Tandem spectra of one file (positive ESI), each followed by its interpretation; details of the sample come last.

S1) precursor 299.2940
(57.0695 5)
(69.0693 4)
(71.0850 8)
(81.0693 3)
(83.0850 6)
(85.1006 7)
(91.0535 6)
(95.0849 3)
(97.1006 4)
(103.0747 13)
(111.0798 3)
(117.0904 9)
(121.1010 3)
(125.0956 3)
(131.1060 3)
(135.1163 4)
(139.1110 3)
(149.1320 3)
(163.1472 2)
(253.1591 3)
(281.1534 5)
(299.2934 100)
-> Fragment formulas: 117.0904 C6H13O2+, 103.0747 C5H11O2+. Tentatively Methyl stearate, CCCCCCCCCCCCCCCCCC(=O)OC or a related isomer (C19H38O2, [M+H]+). Likely class: Fatty Acyls. Estimated probability 0.51. Eluted at 0.0 min.
Candidates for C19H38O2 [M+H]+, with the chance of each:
- 0.26 Methyl stearate, CCCCCCCCCCCCCCCCCC(=O)OC
- 0.74 not listed

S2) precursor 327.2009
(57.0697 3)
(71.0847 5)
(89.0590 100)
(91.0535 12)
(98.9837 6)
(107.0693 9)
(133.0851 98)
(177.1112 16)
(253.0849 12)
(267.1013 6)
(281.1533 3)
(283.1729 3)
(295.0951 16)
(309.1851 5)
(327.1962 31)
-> Peaks explained: 133.0851 C6H13O3+, 89.0590 C4H9O2+. [M+H]+ of C14H30O8; probably heptaethylene glycol, OCCOCCOCCOCCOCCOCCOCCO or a near isomer. Estimated probability 0.83. Eluted at 0.1 min.
Candidates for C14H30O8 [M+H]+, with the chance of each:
- 0.44 heptaethylene glycol, OCCOCCOCCOCCOCCOCCOCCO
- 0.56 not listed

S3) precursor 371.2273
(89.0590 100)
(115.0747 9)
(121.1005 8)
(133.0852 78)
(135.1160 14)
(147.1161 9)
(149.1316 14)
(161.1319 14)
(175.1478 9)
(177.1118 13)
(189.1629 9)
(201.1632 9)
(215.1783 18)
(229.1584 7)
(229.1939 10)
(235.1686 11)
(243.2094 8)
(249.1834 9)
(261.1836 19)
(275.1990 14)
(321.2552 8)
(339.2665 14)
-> Peaks explained: 149.1316 C11H17+, 135.1160 C10H15+, 133.0852 C6H13O3+, 89.0590 C4H9O2+. [M+H]+ of C16H34O9; probably Octaethylene glycol, OCCOCCOCCOCCOCCOCCOCCOCCO or a near isomer. Estimated probability 0.85. Eluted at 0.1 min.
Candidates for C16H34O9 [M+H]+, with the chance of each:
- 0.37 Octaethylene glycol, OCCOCCOCCOCCOCCOCCOCCOCCO
- 0.63 not listed

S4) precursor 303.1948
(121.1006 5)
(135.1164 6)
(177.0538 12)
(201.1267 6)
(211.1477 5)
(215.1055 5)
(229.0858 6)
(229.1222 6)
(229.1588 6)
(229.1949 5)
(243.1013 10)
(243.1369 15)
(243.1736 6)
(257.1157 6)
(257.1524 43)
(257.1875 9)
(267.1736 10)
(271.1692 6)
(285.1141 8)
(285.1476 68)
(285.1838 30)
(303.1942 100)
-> Precursor loses H2O to 285.1838, CH2O2 to 257.1875, C2H6O to 257.1524. Ion formula C19H27O3+; adduct and structure open. Estimated probability 0.92. Eluted at 0.1 min.
Candidates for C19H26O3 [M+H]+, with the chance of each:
- 0.05 formestane, CC12CCC3C(CCC4=C(O)C(=O)CCC43C)C1CCC2=O
- 0.05 9alpha-hydroxy-androst-4-ene-3,17-dione, CC12CCC3(O)C(CCC4=CC(=O)CCC43C)C1CCC2=O
- 0.04 CC12CCC3C(CC=C4CC(=O)CCC43C)C1CC(O)C2=O
- 0.03 CC12CCC3C(CCC4=CC(=O)CCC43C)C1CC(=O)OC2
- 0.83 not listed

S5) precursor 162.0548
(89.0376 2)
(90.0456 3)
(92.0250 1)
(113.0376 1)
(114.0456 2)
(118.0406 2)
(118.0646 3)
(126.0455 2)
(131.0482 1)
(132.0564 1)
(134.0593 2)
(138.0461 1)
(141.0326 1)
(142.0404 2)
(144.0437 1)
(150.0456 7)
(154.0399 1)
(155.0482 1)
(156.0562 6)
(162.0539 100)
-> Precursor loses H2O to 144.0437, CO to 134.0593, CO2 to 118.0646. Peaks explained: 144.0437 C9H6NO+, 134.0593 C8H8NO+, 118.0646 C8H8N+, 89.0376 C7H5+. Ion formula C9H8NO2+; adduct and structure open. Eluted at 0.1 min.

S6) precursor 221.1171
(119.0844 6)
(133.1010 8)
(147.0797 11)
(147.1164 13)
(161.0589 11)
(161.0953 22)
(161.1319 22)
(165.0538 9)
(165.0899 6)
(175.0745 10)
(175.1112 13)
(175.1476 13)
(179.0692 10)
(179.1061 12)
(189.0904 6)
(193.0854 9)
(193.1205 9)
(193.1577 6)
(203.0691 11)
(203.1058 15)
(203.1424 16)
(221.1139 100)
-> Precursor loses H2O to 203.1058, CH2O2 to 175.1112, C2H4O2 to 161.0953, C2H2O3 to 147.1164. By mass alone: 161.1319 C12H17+, 147.1164 C11H15+, 133.1010 C10H13+, 119.0844 C9H11+. Formula: undetermined. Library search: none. Eluted at 0.2 min.

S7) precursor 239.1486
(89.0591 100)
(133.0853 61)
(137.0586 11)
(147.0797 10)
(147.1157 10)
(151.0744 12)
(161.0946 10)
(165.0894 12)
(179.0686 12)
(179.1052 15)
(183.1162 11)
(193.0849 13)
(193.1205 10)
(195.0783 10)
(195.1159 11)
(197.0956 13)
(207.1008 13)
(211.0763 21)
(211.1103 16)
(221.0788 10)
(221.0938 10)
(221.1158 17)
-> By mass alone: 133.0853 C6H13O3+, 89.0591 C4H9O2+. Often a marker: 133.0853 (polyethylene glycol unit), 89.0591 (polyethylene glycol unit); isomers are possible. Tentative formulas, best first: C10H23O6+ 0.22. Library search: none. Eluted at 0.3 min.

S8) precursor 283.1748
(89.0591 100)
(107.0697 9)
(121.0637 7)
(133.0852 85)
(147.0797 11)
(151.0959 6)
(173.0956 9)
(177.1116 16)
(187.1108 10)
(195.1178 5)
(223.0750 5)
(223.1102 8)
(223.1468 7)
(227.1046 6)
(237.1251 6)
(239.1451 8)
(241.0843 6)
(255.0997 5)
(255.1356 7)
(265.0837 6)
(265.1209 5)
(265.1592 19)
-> Tentative formulas, best first: C12H27O7+ 0.68. The first would be C12H26O7 as [M+H]+. If C12H27O7+: assigned ions: 177.1116 C8H17O4+, 147.0797 C10H11O+, 133.0852 C6H13O3+, 121.0637 C8H9O+, 107.0697 C4H11O3+, 89.0591 C4H9O2+. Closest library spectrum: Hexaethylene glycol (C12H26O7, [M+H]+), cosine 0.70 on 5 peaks; too weak to name it. Eluted at 0.4 min.

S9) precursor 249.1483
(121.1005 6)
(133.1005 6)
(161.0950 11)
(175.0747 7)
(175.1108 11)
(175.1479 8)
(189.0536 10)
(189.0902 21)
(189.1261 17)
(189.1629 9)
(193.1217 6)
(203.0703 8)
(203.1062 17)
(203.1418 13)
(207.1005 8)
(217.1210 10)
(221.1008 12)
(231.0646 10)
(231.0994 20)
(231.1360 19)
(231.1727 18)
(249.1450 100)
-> Precursor loses H2O to 231.1360, CH2O2 to 203.1418, C2H6O to 203.1062, C2H4O2 to 189.1261. By mass alone: 133.1005 C10H13+, 121.1005 C9H13+. Formula: undetermined. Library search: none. Eluted at 0.4 min.

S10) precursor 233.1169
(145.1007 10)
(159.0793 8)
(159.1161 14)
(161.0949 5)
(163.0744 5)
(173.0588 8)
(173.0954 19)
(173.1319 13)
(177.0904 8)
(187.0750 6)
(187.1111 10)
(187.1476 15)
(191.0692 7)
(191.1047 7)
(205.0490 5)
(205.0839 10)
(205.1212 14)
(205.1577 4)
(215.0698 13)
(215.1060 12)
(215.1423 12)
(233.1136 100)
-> Precursor loses H2O to 215.1060, CO to 205.1212, C2H4O2 to 173.0954, C2H2O3 to 159.1161. By mass alone: 173.1319 C13H17+, 161.0949 C11H13O+, 159.1161 C12H15+, 145.1007 C11H13+. Formula: undetermined. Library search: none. Eluted at 0.4 min.

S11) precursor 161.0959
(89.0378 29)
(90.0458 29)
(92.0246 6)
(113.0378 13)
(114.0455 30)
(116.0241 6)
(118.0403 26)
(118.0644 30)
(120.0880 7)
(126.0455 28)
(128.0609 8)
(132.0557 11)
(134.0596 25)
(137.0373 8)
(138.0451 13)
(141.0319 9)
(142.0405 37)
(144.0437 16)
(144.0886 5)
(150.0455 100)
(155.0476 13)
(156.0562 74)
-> Ion formula C11H13O+; adduct and structure open. This scan alone may not settle the call. Eluted at 0.6 min.

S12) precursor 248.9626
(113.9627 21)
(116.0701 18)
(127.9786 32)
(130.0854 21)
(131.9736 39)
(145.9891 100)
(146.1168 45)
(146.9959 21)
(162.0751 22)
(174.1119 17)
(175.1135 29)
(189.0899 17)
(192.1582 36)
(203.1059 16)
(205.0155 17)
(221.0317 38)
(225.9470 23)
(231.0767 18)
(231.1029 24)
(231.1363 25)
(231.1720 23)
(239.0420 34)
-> Probably not a sample metabolite as such: iron adduct ion, FeC5H9N2O4S+. This scan alone may not settle the call. Estimated probability 0.73. Eluted at 0.6 min.

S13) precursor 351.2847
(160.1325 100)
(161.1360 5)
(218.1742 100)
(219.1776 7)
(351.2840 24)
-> Fragment formulas: 218.1742 C11H24NO3+, 160.1325 C8H18NO2+. [M+H]+ of C17H38N2O5; best candidate, uncertain: CC(O)COC(C)CN(CCN(CC(C)O)CC(C)O)CC(C)O. Estimated probability 0.62. Eluted at 0.7 min.
Candidates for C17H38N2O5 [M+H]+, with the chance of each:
- 0.62 CC(O)COC(C)CN(CCN(CC(C)O)CC(C)O)CC(C)O
- 0.38 not listed

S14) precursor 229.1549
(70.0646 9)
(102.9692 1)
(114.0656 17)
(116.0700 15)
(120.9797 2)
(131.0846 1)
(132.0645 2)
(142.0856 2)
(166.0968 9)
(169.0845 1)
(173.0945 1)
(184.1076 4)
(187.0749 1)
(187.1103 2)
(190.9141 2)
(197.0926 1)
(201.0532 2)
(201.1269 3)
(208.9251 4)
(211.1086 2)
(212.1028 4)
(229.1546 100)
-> Ion formula C11H21N2O3+; adduct and structure open. This scan alone may not settle the call. Eluted at 0.7 min.

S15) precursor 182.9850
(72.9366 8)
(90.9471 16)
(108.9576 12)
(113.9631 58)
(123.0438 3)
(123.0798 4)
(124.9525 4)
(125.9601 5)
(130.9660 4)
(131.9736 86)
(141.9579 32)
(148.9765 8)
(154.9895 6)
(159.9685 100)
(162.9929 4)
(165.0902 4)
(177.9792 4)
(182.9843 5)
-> Likely inorganic or metal-containing ion. Estimated probability 0.80. Eluted at 0.8 min.

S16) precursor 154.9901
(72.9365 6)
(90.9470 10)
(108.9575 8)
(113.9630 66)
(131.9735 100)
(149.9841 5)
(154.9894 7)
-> Likely inorganic or metal-containing ion. Estimated probability 0.80. Eluted at 0.8 min.

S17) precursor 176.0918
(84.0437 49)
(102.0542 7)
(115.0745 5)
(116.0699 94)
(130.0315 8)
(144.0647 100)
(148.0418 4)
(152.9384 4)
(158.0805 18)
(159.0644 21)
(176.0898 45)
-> Precursor loses NH3 to 159.0644, H2O to 158.0805, CH4O to 144.0647, C2H4O2 to 116.0699. Fragment formulas: 159.0644 C7H11O4+, 144.0647 C6H10NO3+, 116.0699 C5H10NO2+, 84.0437 C4H6NO+. [M+H]+ of C7H13NO4; best candidate, uncertain: dimethyl 2-aminopentanedioate, COC(=O)CCC(N)C(=O)OC. Likely class: Carboxylic acids and derivatives. Estimated probability 0.68. Eluted at 0.9 min.
Candidates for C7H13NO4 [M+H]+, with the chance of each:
- 0.68 dimethyl 2-aminopentanedioate, COC(=O)CCC(N)C(=O)OC
- 0.32 not listed

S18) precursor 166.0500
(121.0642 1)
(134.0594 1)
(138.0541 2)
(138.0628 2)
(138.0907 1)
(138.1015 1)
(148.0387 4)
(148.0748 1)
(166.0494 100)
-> Precursor loses H2O to 148.0387, CO to 138.0541. Fragment formulas: 148.0387 C8H6NO2+, 138.0541 C7H8NO2+. Ion formula probably C8H8NO3+. Eluted at 1.0 min.

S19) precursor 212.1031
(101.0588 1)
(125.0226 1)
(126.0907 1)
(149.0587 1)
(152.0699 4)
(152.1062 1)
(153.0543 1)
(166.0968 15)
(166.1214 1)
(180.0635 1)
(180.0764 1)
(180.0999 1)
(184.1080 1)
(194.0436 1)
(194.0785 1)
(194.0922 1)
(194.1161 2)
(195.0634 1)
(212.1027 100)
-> Precursor loses CH2O2 to 166.0968. Fragments: 184.1080 C8H14N3O2+, 180.0764 C8H10N3O2+, 166.0968 C8H12N3O+, 152.0699 C8H10NO2+, 126.0907 C7H12NO+, 101.0588 C5H9O2+. Ion C9H14N3O3+, likely [M+H]+ of C9H13N3O3; structure open. Estimated probability 0.75. Eluted at 1.0 min.

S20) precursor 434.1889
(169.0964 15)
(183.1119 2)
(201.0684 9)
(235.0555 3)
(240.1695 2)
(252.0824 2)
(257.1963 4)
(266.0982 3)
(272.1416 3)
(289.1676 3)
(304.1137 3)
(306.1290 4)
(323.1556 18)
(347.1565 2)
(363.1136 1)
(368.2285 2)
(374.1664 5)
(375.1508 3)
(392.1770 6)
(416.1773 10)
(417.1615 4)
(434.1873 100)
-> Precursor loses H2O to 416.1773, C2H2O to 392.1770, C2H4O2 to 374.1664. By mass alone: 169.0964 C8H13N2O2+. Tentative formulas, best first: C25H28N3O2S+ 0.34. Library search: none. Eluted at 1.0 min.

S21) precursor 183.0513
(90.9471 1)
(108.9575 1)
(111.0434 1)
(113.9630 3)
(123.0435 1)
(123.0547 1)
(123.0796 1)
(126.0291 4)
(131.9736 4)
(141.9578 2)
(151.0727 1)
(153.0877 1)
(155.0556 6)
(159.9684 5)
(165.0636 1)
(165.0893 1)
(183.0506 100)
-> Precursor loses CO to 155.0556. Assigned ions: 155.0556 C5H7N4O2+, 126.0291 C4H4N3O2+. Ion C6H7N4O3+, likely [M+H]+ of C6H6N4O3; structure open. Eluted at 1.0 min.

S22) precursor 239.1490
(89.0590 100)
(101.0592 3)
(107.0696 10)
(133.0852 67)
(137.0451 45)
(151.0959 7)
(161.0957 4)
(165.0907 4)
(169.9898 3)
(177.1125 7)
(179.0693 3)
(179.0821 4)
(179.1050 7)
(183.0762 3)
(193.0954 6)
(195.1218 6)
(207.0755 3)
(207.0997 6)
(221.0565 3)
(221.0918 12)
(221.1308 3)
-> By mass alone: 151.0959 C6H15O4+, 137.0451 C5H5N4O+, 133.0852 C6H13O3+, 107.0696 C4H11O3+, 89.0590 C4H9O2+. Often a marker: 133.0852 (polyethylene glycol unit), 89.0590 (polyethylene glycol unit); isomers are possible. Formula: undetermined. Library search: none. Eluted at 1.0 min.

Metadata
Source given for the study: environmental samples
Mass spectrometer: LTQ Orbitrap Elite
Site: Tijuana River
Latitude and longitude as deposited: 32.55 N, 117.08 W
Extract: PPL solid-phase extraction
Setting: river water (Tijuana River)
Method: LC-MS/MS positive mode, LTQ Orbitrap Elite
Material: seawater or river water
Project: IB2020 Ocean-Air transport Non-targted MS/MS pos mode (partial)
